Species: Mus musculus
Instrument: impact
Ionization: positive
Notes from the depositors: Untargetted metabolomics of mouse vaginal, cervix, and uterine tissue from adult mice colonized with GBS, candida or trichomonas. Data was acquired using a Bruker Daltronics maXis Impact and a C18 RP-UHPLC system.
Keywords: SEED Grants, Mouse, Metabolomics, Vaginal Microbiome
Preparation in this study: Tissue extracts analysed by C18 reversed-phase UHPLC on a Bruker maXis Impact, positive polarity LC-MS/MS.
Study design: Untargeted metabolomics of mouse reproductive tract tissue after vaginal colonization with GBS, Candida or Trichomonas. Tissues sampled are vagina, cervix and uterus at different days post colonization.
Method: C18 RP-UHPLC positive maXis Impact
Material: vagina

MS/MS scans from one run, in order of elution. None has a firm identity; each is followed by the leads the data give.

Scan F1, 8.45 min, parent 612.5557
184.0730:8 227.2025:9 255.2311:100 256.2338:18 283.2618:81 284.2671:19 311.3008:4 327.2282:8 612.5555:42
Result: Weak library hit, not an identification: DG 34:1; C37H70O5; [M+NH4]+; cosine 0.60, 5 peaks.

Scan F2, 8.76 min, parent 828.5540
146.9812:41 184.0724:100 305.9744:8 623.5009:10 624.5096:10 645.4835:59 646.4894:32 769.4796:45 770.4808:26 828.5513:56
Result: Best ion formula, uncertain: C46H80NNaO8P+. (p = 0.89).
Peak assignments: 146.9812 C2H5NaO4P+ | 305.9744 C10H6NNaO7P+ | 769.4796 C43H71NaO8P+ (C3H9N lost) | 828.5513 C46H80NNaO8P+ (precursor)

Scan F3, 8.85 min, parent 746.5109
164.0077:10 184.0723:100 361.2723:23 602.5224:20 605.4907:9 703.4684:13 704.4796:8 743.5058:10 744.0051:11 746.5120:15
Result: Best ion formula, uncertain: C41H74NNaO7P+. (p = 0.59).
Peak assignments: 164.0077 C2H8NNaO4P+ | 703.4684 C39H69NaO7P+ (C2H5N lost) | 746.5120 C41H74NNaO7P+ (precursor)

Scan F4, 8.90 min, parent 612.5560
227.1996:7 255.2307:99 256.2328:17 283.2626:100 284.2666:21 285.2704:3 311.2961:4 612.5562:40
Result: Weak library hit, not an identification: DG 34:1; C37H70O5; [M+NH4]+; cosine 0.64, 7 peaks. Formula candidates: C37H74NO5+ 0.82. Under C37H74NO5+: main product ions: 283.2626 C18H35O2+, 255.2307 C16H31O2+, 227.1996 C14H27O2+.

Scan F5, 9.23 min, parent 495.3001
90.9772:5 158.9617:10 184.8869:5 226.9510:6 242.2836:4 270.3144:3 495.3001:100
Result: The ion is C29H45NaO3P+. This ion alone may not settle the call.

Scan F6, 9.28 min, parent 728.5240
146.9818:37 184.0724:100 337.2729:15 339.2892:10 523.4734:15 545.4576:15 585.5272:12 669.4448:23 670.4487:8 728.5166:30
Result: Best ion formula, uncertain: C38H76NNaO8P+. Likely class: Glycerophospholipids. (p = 0.75).
Peak assignments: 146.9818 C2H5NaO4P+ | 523.4734 C33H63O4+ | 669.4448 C35H67NaO8P+ (C3H9N lost) | 728.5166 C38H76NNaO8P+ (precursor)

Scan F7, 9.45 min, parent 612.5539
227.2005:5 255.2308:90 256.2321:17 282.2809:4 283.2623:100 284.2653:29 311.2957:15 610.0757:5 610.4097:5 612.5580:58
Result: C37H74NO5+; most likely C37H74NO5 as [M]+. No structure assigned. A better scan would help confirm this. (p = 0.78).
Peak assignments: 227.2005 C14H27O2+ | 255.2308 C16H31O2+ | 283.2623 C18H35O2+ | 311.2957 C20H39O2+ | 612.5580 C37H74NO5+ (precursor)
Possible structures for C37H74NO5 [M]+ (probability): 0.15 CCCCCCCCCCCCCCCC(=O)OCC[N+](C)(CCO)CCOC(=O)CCCCCCCCCCCCC (in silico) | 0.85 something else

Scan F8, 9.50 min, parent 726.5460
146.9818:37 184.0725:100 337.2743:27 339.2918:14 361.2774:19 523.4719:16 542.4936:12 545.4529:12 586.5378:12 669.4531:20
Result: C41H77NO7P+; most likely C41H76NO7P as [M+H]+. No structure assigned. (p = 0.86).
Peak assignments: 184.0725 C5H15NO4P+ | 337.2743 C21H37O3+ | 523.4719 C33H63O4+ | 542.4936 C36H64NO2+ | 545.4529 C35H61O4+

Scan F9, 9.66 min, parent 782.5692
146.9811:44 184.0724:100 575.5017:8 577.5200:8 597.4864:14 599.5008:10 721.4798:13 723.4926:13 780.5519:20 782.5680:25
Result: Best ion formula, uncertain: C42H82NNaO8P+. (p = 0.86).
Peak assignments: 146.9811 C2H5NaO4P+ | 723.4926 C39H73NaO8P+ (C3H9N lost) | 782.5680 C42H82NNaO8P+ (precursor)

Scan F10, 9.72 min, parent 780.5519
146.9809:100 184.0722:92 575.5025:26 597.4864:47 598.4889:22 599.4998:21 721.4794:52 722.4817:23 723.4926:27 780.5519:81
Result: Best ion formula, uncertain: C42H80NNaO8P+. Likely class: Glycerophospholipids. (p = 0.62).
Peak assignments: 146.9809 C2H5NaO4P+ | 721.4794 C39H71NaO8P+ (C3H9N lost) | 723.4926 C39H73NaO8P+ (C3H7N lost) | 780.5519 C42H80NNaO8P+ (precursor)

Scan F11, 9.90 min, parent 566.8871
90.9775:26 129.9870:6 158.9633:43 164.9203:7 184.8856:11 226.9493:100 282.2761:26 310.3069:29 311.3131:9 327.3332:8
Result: Probably not a sample metabolite as such: salt cluster ion, C8O8F12Na5+. (p = 0.82)

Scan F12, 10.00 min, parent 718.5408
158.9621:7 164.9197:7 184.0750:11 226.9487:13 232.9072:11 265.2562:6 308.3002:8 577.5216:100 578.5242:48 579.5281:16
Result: Best ion formula, uncertain: C39H77NO8P+. A better scan would help confirm this. (p = 0.79).
Peak assignments: 184.0750 C12H10NO+ | 577.5216 C37H69O4+

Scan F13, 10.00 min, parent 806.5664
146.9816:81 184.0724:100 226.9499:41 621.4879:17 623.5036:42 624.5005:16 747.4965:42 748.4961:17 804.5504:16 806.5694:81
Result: C46H81NO8P+; most likely C46H80NO8P as [M+H]+. No structure assigned. A better scan would help confirm this. (p = 0.85).
Peak assignments: 184.0724 C5H15NO4P+ | 747.4965 C43H72O8P+ (C3H9N lost) | 748.4961 C42H71NO8P+ (C4H10 lost) | 806.5694 C46H81NO8P+ (precursor)

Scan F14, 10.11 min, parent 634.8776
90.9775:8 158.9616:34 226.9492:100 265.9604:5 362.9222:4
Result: Reads as inorganic or metal-containing ion. (p = 0.80)

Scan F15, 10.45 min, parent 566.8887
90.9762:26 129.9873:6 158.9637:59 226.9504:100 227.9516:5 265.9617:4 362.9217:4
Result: Reads as inorganic or metal-containing ion. (p = 0.80)

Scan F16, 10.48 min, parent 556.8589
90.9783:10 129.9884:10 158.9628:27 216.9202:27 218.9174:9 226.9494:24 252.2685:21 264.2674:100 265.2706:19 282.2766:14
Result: Reads as inorganic or metal-containing ion. A better scan would help confirm this. (p = 0.78)

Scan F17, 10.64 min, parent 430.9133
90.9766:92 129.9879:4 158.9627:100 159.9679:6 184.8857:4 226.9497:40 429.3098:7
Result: Reads as inorganic or metal-containing ion. (p = 0.80)

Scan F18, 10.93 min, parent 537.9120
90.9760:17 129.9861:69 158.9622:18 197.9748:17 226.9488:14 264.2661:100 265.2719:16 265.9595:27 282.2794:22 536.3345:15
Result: Reads as inorganic or metal-containing ion. A better scan would help confirm this. (p = 0.76)

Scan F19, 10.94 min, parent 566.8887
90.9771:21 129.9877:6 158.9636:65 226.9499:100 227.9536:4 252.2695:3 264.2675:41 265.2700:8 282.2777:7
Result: Reads as inorganic or metal-containing ion. (p = 0.80)

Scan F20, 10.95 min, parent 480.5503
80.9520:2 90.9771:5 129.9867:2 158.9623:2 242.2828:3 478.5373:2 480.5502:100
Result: The ion is C33H70N+. A better scan would help confirm this.

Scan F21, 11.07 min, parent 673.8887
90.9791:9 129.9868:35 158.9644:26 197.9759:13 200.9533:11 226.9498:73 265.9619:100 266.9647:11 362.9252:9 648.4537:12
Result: Reads as inorganic or metal-containing ion. (p = 0.80)

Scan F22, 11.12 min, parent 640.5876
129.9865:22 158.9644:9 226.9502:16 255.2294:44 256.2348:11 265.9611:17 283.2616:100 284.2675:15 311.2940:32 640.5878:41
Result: Best ion formula, uncertain: C39H78NO5+.
Peak assignments: 255.2294 C16H31O2+ | 283.2616 C18H35O2+ | 311.2940 C20H39O2+ | 640.5878 C39H78NO5+ (precursor)

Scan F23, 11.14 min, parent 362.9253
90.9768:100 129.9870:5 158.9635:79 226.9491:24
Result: Reads as inorganic or metal-containing ion. (p = 0.80)

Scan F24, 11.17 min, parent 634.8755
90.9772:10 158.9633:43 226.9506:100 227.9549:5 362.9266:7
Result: Reads as inorganic or metal-containing ion. (p = 0.80)

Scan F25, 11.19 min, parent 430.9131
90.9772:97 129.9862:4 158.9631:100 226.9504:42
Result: Reads as inorganic or metal-containing ion. (p = 0.80)

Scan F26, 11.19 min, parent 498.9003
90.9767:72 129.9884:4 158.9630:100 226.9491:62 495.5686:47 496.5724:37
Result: Reads as inorganic or metal-containing ion. (p = 0.80)

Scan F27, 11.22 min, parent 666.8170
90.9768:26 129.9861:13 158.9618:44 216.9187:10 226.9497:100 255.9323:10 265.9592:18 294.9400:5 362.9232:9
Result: Reads as inorganic or metal-containing ion. (p = 0.80)

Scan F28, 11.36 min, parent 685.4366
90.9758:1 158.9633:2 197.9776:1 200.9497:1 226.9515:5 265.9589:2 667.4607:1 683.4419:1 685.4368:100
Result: The ion is C42H63NaO4P+. This ion alone may not settle the call.

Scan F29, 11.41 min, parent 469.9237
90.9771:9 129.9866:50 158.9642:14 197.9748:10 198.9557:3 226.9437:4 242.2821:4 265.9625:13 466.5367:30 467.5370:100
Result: Reads as inorganic or metal-containing ion. (p = 0.80)

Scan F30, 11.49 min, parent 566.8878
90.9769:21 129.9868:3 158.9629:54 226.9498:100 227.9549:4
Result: Reads as inorganic or metal-containing ion. (p = 0.80)

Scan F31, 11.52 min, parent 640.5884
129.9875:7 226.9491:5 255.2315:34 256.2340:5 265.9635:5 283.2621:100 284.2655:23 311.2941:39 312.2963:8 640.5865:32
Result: Best ion formula, uncertain: C39H78NO5+.
Peak assignments: 255.2315 C16H31O2+ | 283.2621 C18H35O2+ | 311.2941 C20H39O2+ | 640.5865 C39H78NO5+ (precursor)

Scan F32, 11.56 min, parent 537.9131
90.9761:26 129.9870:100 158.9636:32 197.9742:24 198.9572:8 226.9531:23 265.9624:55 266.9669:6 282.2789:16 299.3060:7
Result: Reads as inorganic or metal-containing ion. (p = 0.80)

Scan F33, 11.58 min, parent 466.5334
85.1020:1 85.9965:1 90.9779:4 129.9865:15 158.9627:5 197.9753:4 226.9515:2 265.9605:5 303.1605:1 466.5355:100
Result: Reads as inorganic or metal-containing ion. (p = 0.80)

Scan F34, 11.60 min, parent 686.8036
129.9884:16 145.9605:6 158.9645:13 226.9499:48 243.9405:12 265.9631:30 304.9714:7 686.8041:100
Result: Reads as inorganic or metal-containing ion. (p = 0.80)
